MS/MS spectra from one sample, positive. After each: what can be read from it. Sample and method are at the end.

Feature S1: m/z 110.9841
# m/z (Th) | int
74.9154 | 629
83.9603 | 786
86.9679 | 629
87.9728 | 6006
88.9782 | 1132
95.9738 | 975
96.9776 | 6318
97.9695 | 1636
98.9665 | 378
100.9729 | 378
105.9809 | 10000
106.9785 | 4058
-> Reads as inorganic or metal-containing ion. Confidence 0.80. RT 6.3 min.

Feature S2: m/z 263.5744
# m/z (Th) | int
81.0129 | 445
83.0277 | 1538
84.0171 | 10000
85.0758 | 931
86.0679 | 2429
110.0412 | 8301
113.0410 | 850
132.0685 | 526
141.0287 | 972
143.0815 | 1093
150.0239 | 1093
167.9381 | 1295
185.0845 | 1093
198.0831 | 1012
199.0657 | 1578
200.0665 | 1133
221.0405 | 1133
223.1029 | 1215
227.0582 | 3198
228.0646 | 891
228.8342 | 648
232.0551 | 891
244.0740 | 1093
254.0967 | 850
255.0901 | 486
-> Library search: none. Formula: undetermined. RT 7.1 min.

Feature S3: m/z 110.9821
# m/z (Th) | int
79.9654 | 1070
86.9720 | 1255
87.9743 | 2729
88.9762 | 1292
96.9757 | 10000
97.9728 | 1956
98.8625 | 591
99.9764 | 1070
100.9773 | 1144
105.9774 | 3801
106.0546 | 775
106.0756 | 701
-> Reads as inorganic or metal-containing ion. Confidence 0.80. RT 6.1 min.

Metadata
Instrument: maXis
Method: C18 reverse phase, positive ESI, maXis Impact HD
Run type: blank
Title: HMP cultures full set
Keywords: bacteria, cultures, gut
Accession: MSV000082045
